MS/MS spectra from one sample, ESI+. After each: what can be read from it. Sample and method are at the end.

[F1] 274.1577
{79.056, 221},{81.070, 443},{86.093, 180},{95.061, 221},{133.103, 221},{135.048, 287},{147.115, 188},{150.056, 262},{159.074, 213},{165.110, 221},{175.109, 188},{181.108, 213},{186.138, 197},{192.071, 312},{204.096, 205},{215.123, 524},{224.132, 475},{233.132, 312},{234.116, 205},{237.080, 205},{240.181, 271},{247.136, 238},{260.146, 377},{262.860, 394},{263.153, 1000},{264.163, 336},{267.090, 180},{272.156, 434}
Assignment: By mass alone: 95.061 C5H7N2+, 81.070 C6H9+. Observed at 320 s.

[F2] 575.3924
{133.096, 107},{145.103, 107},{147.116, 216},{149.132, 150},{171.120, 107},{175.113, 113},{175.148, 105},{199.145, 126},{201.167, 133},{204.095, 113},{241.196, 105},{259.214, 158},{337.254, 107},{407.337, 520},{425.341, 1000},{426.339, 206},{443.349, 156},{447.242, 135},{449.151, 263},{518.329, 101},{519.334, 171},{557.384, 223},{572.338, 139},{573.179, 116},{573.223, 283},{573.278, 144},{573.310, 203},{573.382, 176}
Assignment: Best ion formula, uncertain: C34H55O7+. Observed at 321 s.

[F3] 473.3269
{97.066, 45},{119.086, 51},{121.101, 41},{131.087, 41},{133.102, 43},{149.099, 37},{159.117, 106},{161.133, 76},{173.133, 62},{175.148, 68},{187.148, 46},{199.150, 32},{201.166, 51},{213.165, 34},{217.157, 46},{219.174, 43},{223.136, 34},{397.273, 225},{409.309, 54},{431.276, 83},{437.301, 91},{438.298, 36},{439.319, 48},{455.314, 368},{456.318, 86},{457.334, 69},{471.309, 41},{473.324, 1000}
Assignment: Composition C29H45O5+; not identified further. (p = 1.00). Observed at 321 s.
Peak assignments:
m/z 97.066 C6H9O+
m/z 119.086 C9H11+
m/z 121.101 C9H13+
m/z 131.087 C10H11+
m/z 133.102 C10H13+
m/z 159.117 C12H15+
m/z 161.133 C12H17+
m/z 173.133 C13H17+
m/z 175.148 C13H19+
m/z 187.148 C14H19+
m/z 213.165 C16H21+
m/z 219.174 C15H23O+
m/z 397.273 C26H37O3+ loss of C3H8O2
m/z 409.309 C28H41O2+ loss of CH2O2 + H2O
m/z 473.324 C29H45O5+ (precursor)

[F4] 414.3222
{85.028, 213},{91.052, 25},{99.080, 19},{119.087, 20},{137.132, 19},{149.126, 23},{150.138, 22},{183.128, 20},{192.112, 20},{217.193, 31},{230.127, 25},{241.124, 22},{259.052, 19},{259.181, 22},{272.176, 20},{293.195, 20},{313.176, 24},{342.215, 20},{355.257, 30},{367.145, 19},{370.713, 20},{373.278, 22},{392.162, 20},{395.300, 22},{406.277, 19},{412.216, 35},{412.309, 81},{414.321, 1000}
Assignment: Best ion formula, uncertain: C23H44NO5+. Observed at 321 s.

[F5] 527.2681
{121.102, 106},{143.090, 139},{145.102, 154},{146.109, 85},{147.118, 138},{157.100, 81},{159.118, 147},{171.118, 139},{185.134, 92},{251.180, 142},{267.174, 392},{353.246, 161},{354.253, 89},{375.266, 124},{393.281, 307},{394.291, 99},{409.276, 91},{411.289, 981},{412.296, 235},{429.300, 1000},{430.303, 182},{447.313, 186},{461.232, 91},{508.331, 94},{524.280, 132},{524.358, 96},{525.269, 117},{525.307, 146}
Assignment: Best ion formula, uncertain: C27H43O8S+. (p = 0.84). Observed at 321 s.
Peak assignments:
m/z 121.102 C9H13+
m/z 145.102 C11H13+
m/z 147.118 C11H15+
m/z 159.118 C12H15+
m/z 171.118 C13H15+
m/z 251.180 C19H23+
m/z 267.174 C19H23O+
m/z 353.246 C24H33O2+
m/z 409.276 C24H41O3S+
m/z 429.300 C27H41O4+ loss of H2O4S
m/z 447.313 C27H43O5+ loss of SO3

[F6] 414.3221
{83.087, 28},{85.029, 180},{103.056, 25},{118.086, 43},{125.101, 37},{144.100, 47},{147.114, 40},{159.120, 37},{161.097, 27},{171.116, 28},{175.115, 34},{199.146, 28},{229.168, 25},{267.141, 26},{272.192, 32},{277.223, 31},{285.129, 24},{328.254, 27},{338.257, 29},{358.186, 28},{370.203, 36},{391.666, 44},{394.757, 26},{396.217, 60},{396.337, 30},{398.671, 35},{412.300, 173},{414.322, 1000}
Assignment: Best ion formula, uncertain: C23H44NO5+. Observed at 322 s.

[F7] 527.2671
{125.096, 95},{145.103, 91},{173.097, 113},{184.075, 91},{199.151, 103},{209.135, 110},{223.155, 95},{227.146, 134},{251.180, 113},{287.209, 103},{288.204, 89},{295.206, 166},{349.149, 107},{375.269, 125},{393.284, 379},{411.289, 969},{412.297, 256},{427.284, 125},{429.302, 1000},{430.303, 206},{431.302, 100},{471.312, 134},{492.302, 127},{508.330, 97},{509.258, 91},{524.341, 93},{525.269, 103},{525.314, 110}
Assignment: Best ion formula, uncertain: C27H43O8S+. Observed at 323 s.

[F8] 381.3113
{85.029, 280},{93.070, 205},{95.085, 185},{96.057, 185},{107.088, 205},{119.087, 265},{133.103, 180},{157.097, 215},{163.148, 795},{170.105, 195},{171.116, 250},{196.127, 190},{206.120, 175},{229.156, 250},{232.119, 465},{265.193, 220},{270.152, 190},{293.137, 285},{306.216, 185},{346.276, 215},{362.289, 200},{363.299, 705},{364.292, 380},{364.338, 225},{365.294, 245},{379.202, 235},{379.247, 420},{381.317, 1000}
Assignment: Precursor loses H2O + NH3 to 346.276. By mass alone: 163.148 C12H19+, 95.085 C7H11+, 93.070 C7H9+, 85.029 C4H5O2+. Observed at 323 s.

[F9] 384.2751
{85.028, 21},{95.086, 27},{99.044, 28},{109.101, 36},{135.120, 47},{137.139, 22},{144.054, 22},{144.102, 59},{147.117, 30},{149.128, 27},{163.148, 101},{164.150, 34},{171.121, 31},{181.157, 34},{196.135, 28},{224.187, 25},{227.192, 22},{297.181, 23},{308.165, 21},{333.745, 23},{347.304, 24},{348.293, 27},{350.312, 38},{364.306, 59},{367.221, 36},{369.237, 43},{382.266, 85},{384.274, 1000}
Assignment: Best ion formula, uncertain: C21H38NO5+. Observed at 324 s.

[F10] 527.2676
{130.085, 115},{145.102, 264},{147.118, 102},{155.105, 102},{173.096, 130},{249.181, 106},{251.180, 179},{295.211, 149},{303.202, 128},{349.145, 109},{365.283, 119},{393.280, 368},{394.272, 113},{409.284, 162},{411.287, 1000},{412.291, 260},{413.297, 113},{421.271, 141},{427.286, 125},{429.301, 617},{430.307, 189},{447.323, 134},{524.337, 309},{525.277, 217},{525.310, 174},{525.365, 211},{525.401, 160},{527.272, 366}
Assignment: Best ion formula, uncertain: C27H43O8S+. Observed at 324 s.

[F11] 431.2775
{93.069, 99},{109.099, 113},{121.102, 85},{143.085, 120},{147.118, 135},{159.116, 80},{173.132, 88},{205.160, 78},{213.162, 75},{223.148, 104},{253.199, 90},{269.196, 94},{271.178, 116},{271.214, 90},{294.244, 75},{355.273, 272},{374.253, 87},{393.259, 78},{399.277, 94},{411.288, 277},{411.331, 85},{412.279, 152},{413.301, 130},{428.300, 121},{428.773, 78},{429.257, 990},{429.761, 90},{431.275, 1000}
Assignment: Best ion formula, uncertain: C24H40NaO5+. This scan alone may not settle the call. Observed at 324 s.

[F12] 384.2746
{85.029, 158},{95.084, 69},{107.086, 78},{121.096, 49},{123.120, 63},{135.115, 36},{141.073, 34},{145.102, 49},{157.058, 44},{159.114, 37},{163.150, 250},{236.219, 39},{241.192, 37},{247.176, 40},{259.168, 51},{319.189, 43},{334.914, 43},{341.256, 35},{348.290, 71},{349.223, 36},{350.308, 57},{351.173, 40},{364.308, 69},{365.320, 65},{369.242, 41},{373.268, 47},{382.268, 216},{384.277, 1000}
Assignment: Best ion formula, uncertain: C21H38NO5+. Observed at 325 s.

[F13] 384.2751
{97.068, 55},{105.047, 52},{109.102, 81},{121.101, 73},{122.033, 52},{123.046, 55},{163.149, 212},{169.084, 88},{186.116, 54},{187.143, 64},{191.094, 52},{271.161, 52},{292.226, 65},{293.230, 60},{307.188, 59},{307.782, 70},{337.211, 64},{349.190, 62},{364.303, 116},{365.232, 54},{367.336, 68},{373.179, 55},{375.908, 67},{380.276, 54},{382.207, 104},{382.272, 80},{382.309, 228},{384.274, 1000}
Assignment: Best ion formula, uncertain: C21H38NO5+. Observed at 326 s.

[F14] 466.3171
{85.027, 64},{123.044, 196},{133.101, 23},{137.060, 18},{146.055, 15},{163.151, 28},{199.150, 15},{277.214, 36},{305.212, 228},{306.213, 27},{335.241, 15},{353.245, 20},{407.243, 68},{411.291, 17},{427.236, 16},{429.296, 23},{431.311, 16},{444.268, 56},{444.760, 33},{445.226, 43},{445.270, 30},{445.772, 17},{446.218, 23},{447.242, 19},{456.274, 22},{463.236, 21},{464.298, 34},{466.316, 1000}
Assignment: Best ion formula, uncertain: C26H44NO6+. (p = 0.90). Observed at 327 s.
Peak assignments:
m/z 123.044 C7H7O2+
m/z 133.101 C10H13+
m/z 137.060 C8H9O2+
m/z 199.150 C15H19+
m/z 305.212 C19H29O3+
m/z 335.241 C17H35O6+
m/z 407.243 C23H35O6+ loss of C3H9N
m/z 466.316 C26H44NO6+ (precursor)

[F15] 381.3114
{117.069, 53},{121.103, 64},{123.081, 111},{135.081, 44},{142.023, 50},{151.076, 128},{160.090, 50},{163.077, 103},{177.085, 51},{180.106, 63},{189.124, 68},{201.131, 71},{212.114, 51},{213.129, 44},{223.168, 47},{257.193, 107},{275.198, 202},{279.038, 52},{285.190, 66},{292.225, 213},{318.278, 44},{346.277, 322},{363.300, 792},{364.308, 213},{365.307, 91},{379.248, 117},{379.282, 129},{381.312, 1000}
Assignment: Best ion formula, uncertain: C22H41N2O3+. This scan alone may not settle the call. Observed at 327 s.

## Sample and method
Source: Mus musculus
Acquired on: maXis
Preparation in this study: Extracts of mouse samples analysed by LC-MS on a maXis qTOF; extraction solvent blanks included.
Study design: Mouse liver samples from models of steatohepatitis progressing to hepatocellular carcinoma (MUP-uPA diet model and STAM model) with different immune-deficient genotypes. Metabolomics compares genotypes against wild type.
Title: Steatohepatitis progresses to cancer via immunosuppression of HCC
Keywords: HCC, NAFLD, NASH
